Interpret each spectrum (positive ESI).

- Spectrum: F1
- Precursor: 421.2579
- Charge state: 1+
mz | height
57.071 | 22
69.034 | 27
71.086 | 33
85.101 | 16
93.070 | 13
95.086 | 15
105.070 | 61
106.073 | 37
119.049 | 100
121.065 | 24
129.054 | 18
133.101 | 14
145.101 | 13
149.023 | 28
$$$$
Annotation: Tentative composition C24H37O6+. It comes off at 40.2 min.
Annotated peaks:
- 57.071 C4H9+
- 69.034 C4H5O+
- 71.086 C5H11+
- 85.101 C6H13+
- 93.070 C7H9+
- 95.086 C7H11+
- 105.070 C8H9+
- 119.049 C8H7O+
- 121.065 C8H9O+
- 129.054 C6H9O3+
- 133.101 C10H13+
- 145.101 C11H13+
- 149.023 C8H5O3+

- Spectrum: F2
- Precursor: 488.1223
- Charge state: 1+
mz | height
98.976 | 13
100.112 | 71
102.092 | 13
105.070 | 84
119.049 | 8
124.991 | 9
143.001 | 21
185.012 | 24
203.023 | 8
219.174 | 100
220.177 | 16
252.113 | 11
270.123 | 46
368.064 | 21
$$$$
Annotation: By mass alone: 119.049 C8H7O+, 105.070 C8H9+, 102.092 C5H12NO+, 100.112 C6H14N+. It comes off at 40.3 min.

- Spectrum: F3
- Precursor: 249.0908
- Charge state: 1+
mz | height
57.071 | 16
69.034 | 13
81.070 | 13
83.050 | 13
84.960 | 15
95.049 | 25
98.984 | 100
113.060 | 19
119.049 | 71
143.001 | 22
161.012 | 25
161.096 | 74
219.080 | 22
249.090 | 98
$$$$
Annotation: Tentative composition C17H13O2+. This spectrum alone may not be enough to confirm it. It comes off at 40.3 min.

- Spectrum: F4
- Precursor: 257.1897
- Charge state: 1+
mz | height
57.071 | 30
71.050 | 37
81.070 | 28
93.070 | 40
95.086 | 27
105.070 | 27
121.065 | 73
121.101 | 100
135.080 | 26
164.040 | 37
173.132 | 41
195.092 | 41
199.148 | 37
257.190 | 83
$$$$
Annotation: Ion C18H25O+, likely [M+H]+ of C18H24O; structure open. It comes off at 40.3 min.
Annotated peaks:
- 57.071 C4H9+
- 71.050 C4H7O+
- 81.070 C6H9+
- 93.070 C7H9+
- 95.086 C7H11+
- 105.070 C8H9+
- 121.065 C8H9O+
- 121.101 C9H13+
- 135.080 C9H11O+
- 173.132 C13H17+
- 199.148 C15H19+
- 257.190 precursor
Structure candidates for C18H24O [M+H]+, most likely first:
- 0.15 CC(=O)C=CC=C(C)C=CC1=C(C)C=CCC1(C)C (in silico)
- 0.85 other

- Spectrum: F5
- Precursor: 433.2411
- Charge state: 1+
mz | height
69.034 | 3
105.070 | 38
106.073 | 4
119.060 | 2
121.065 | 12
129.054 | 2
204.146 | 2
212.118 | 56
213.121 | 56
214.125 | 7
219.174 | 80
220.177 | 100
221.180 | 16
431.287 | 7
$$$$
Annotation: By mass alone: 121.065 C8H9O+, 105.070 C8H9+. It comes off at 40.3 min.

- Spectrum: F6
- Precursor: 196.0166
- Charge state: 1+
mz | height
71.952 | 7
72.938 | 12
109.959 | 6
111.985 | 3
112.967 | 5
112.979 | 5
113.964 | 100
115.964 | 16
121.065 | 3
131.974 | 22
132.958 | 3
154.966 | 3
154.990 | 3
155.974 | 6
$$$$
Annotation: Likely inorganic or metal-containing ion. It comes off at 40.3 min.

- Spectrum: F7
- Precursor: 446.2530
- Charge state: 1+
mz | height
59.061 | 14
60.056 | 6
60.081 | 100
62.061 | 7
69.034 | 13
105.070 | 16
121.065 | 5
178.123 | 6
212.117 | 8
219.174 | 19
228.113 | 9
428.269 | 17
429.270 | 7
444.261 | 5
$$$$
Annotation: By mass alone: 105.070 C8H9+, 69.034 C4H5O+. It comes off at 40.3 min.

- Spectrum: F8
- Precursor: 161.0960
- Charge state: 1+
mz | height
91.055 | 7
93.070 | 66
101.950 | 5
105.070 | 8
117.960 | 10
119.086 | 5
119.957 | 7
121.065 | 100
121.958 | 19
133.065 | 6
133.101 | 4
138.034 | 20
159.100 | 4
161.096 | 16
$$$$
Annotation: Tentative composition C11H13O+. Possibly formed in the source. It comes off at 40.3 min.
Annotated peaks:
- 91.055 C7H7+
- 93.070 C7H9+
- 105.070 C8H9+
- 119.086 C9H11+
- 121.065 C8H9O+
- 133.065 C9H9O+
- 133.101 C10H13+
- 161.096 precursor

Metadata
Species: Nelumbo nucifera
Instrument: Q Exactive
Study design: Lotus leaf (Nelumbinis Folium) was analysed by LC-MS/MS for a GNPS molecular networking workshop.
Material: leaf
Method: Q Exactive
Data set: Workshop molecular network
